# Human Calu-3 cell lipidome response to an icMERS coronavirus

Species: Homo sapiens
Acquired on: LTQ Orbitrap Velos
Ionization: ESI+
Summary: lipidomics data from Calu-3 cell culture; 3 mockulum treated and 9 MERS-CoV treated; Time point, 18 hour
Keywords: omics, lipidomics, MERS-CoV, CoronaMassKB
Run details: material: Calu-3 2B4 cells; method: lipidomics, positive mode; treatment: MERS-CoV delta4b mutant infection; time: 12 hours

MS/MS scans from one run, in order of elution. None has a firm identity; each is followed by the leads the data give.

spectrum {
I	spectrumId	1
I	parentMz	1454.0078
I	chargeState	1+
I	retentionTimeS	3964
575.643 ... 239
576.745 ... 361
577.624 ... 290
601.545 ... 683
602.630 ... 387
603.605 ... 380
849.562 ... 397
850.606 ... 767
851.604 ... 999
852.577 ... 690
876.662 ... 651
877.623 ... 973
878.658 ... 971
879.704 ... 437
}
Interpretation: Ion formula probably C81H147O17P2+. Another ion of the same compound would help confirm this. Much of the strong signal is not assigned to this ion.

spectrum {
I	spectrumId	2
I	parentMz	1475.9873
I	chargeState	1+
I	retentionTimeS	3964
95.085 ... 60 [C7H11+]
109.101 ... 41 [C8H13+]
121.101 ... 37
176.992 ... 50 [C3H7NaO5P+]
195.003 ... 37
256.959 ... 123 [C3H8NaO8P2+]
263.237 ... 39
265.253 ... 66 [C18H33O+]
274.970 ... 999 [C3H10NaO9P2+]
599.505 ... 44
601.520 ... 911
603.535 ... 48
611.234 ... 23
875.482 ... 50
}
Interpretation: Ion formula probably C81H146NaO17P2+. Class: Glycerophospholipids.

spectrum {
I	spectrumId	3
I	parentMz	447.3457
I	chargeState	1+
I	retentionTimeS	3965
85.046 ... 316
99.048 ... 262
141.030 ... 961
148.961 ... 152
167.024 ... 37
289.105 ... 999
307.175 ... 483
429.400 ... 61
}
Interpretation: Ion formula probably C28H47O4+. A better scan would help confirm this. Much of the strong signal is not assigned to this ion.

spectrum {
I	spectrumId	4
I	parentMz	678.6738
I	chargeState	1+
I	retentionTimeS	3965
95.086 ... 23
268.301 ... 37
281.304 ... 26
284.295 ... 43 [C18H38NO+]
292.301 ... 67 [C20H38N+]
293.304 ... 90
294.316 ... 137 [C20H40N+]
296.332 ... 180 [C20H42N+]
312.327 ... 270 [C20H42NO+]
330.337 ... 55 [C20H44NO2+]
366.374 ... 27
642.656 ... 67 [C44H84NO+]
660.667 ... 999 [C44H86NO2+]
678.668 ... 25
}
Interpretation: Tentatively the lipid Cer 44:1;O2 (C44H87NO3, [M+H]+).

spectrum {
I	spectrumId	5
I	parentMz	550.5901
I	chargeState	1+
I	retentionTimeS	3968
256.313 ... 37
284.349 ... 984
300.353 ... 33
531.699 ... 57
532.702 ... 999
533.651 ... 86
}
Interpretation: Composition C37H76NO+; not identified further. A better scan would help confirm this.

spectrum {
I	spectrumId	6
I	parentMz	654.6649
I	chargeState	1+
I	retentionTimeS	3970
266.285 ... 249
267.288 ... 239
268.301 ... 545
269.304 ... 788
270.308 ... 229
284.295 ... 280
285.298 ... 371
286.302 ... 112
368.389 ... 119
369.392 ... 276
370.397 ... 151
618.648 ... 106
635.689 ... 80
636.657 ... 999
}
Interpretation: Ion formula probably C42H86NO3+. What was isolated is the M+2 isotope of that ion.

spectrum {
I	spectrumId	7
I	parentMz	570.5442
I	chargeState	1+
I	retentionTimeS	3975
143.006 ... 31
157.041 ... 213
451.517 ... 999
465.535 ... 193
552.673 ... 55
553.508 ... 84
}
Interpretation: Composition C35H72NO4+; not identified further. A better scan would help confirm this. Much of the strong signal is not assigned to this ion.

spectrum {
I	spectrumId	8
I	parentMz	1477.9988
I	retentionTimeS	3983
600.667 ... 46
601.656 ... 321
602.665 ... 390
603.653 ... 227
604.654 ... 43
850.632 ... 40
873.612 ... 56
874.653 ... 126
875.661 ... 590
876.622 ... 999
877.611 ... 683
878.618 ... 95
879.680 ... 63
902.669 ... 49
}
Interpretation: Ion formula probably C81H148NaO17P2+. A better scan would help confirm this. Much of the strong signal is not assigned to this ion.

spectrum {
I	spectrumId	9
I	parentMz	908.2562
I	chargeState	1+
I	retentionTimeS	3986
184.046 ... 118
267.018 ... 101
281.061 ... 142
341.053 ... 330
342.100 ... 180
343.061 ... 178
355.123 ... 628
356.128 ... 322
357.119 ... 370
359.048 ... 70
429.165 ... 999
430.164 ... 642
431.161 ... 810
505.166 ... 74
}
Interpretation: Reads as siloxane background ion. A better scan would help confirm this.

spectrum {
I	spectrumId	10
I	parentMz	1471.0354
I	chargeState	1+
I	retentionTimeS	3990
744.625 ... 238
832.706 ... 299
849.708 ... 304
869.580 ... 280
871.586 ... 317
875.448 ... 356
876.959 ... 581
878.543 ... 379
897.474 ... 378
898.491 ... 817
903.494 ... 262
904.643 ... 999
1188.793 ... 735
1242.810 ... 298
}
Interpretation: Ion formula probably C81H150NO17P2+. Much of the strong signal is not assigned to this ion.

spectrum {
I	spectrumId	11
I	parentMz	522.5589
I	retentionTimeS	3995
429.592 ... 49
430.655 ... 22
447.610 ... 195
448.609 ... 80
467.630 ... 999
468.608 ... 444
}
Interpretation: Reads as inorganic or metal-containing ion. A better scan would help confirm this.

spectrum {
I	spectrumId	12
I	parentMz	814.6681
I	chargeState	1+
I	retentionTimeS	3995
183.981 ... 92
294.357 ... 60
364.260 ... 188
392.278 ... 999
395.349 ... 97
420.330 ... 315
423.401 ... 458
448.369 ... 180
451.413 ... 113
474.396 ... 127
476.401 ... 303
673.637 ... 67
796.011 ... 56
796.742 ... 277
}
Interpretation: Composition C47H93NO7P+; not identified further. A better scan would help confirm this.

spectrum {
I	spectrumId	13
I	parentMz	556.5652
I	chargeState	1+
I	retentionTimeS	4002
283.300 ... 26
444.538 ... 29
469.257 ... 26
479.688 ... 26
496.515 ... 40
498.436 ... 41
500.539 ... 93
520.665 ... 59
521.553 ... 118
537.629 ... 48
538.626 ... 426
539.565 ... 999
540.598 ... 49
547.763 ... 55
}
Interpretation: Ion formula probably C35H74NO3+.

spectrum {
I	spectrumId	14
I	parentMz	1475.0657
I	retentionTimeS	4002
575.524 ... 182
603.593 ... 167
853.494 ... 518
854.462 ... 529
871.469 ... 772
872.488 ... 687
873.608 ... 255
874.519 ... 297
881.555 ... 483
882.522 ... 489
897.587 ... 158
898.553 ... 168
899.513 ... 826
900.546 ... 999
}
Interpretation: Ion formula probably C81H154NO17P2+. Much of the strong signal is not assigned to this ion.

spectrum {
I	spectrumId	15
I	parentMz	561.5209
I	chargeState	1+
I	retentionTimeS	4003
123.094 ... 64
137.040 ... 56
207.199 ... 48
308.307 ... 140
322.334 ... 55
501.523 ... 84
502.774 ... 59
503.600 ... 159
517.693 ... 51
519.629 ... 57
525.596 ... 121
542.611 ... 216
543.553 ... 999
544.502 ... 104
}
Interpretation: Ion formula probably C35H70NaO3+. Another ion of the same compound would help confirm this.
